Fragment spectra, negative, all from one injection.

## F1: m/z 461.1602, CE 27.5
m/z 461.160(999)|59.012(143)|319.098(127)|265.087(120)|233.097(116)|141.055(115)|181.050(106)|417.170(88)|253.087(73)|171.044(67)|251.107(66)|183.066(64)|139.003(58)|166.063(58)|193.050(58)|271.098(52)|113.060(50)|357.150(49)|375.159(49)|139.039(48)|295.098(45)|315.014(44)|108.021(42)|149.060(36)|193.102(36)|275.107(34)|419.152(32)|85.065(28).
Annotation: Neutral losses: CO2 to 417.170. By mass alone: 108.021 C4H2N3O-. No confident formula. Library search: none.

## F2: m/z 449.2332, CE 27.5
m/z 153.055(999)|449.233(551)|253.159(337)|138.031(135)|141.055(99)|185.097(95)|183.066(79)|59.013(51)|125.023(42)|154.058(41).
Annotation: C28H33O5-; most likely C28H34O5 as [M-H]-. No structure assigned.

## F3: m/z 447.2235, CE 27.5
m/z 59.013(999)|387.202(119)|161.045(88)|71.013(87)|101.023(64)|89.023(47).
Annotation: Ion formula probably C21H35O10-. This spectrum alone may not be enough to confirm it.

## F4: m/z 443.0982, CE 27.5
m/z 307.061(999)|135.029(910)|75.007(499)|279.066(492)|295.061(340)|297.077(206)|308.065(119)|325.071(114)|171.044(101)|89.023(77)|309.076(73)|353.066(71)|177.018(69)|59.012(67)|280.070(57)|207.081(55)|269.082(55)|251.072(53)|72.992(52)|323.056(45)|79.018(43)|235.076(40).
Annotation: Ion formula probably C22H19O10-.
Assigned peaks: 207.081 C15H11O-; 235.076 C16H11O2-; 251.072 C16H11O3-; 269.082 C16H13O4-; 279.066 C17H11O4-; 295.061 C17H11O5-; 297.077 C17H13O5-; 307.061 C18H11O5-; 323.056 C18H11O6-

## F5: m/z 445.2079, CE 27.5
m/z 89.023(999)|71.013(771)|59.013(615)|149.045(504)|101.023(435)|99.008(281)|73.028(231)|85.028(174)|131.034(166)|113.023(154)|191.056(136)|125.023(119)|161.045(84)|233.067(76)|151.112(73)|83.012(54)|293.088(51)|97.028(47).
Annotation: Ion formula probably C21H33O10-. This spectrum alone may not be enough to confirm it.

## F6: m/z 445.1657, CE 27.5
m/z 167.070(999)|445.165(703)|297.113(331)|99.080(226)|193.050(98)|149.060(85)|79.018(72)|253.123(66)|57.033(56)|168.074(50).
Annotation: No confident formula. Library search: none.

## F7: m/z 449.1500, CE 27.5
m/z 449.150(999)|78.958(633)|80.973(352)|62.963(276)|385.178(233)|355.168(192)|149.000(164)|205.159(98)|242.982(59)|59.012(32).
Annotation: C19H31O8P2-; most likely C19H32O8P2 as [M-H]-. No structure assigned.

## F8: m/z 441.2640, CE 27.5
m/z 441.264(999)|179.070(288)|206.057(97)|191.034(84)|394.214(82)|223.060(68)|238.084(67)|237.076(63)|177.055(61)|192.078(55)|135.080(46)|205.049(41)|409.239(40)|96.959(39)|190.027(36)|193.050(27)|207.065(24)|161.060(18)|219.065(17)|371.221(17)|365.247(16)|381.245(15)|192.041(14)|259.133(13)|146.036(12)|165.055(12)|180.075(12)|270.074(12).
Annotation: Ion formula probably C27H37O5-.

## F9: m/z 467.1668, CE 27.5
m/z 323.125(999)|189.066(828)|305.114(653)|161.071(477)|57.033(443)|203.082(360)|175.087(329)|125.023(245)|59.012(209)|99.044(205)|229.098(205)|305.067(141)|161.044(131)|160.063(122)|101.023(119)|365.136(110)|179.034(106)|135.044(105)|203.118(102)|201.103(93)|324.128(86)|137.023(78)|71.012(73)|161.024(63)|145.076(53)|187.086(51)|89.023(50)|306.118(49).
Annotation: Ion formula probably C21H27N2O10-.
Assigned peaks: 145.076 C9H9N2-; 161.024 C9H5O3-; 161.071 C9H9N2O-; 175.087 C10H11N2O-; 189.066 C10H9N2O2-; 201.103 C12H13N2O-; 203.082 C11H11N2O2-; 203.118 C12H15N2O-; 229.098 C13H13N2O2-; 305.067 C15H13O7-; 305.114 C15H17N2O5-; 323.125 C15H19N2O6-; 365.136 C17H21N2O7-

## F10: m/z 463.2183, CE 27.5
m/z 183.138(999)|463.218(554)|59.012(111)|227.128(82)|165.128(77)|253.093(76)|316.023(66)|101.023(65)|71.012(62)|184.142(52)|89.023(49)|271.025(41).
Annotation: Ion formula probably C21H35O11-. This spectrum alone may not be enough to confirm it.
Assigned peaks: 165.128 C11H17O-; 183.138 C11H19O2-; 227.128 C12H19O4-; 253.093 C9H17O8-; 463.218 precursor

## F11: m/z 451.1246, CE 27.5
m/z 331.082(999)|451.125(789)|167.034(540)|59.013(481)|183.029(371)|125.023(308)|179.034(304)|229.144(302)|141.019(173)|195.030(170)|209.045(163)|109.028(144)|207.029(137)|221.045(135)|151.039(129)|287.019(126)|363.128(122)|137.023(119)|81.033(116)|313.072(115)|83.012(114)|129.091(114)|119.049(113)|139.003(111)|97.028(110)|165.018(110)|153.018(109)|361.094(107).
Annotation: Tentatively Aspalathin, O=C(CCc1ccc(O)c(O)c1)c1c(O)cc(O)c(C2OC(CO)C(O)C(O)C2O)c1O or a related isomer (C21H24O11, [M-H]-).

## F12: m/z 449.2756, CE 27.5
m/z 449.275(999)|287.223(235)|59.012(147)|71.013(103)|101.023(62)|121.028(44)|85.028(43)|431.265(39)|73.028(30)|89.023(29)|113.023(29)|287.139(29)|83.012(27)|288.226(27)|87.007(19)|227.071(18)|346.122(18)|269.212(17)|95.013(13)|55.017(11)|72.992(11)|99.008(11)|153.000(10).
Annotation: Neutral losses: H2O to 431.265, C6H10O5 to 287.223. No confident formula. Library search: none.

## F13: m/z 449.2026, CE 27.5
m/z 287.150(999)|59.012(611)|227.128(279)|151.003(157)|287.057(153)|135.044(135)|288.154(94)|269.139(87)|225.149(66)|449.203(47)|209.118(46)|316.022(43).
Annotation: Ion formula probably C20H33O11-. This spectrum alone may not be enough to confirm it.
Assigned peaks: 209.118 C12H17O3-; 225.149 C13H21O3-; 227.128 C12H19O4-; 269.139 C14H21O5-; 287.150 C14H23O6-; 449.203 precursor

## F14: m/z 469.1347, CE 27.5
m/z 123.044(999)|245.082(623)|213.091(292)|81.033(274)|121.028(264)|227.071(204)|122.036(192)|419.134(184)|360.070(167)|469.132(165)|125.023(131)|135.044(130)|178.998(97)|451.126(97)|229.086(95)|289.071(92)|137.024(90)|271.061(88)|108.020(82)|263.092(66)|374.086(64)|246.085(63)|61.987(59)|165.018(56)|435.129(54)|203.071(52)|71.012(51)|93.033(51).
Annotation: Ion formula probably C21H25O12-.

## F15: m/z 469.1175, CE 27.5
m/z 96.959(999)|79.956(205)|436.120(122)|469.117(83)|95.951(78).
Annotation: Ranked ion formulas (unconfirmed): C23H22FN4O2S2- 0.10. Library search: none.

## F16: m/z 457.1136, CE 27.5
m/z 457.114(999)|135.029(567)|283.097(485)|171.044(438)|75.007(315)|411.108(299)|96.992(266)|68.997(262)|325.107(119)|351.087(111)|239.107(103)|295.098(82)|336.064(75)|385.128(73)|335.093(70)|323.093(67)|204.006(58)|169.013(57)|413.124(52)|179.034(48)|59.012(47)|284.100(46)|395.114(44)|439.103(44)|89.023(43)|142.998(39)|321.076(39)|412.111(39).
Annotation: Ion formula probably C23H21O10-.

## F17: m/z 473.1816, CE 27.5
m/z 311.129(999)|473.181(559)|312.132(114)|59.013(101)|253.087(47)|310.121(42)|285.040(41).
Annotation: C25H29O9-; most likely C25H30O9 as [M-H]-. No structure assigned.
Assigned peaks: 253.087 C16H13O3-; 285.040 C15H9O6-; 311.129 C19H19O4-; 473.181 precursor

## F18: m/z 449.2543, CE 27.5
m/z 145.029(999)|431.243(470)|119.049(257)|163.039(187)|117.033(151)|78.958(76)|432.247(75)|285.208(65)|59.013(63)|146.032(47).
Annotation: C25H37O7-; most likely C25H38O7 as [M-H]-. No structure assigned.

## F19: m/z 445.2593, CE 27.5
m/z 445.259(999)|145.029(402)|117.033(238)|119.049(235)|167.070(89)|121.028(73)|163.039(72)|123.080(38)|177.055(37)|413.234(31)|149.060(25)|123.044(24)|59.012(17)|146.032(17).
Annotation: C26H37O6-; most likely C26H38O6 as [M-H]-. No structure assigned.

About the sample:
Organism listed for the study: Morella rubra
Acquired on: Q Exactive
Data set: Reference metabolome of Morella rubra, several tissues, redundant spectra removed
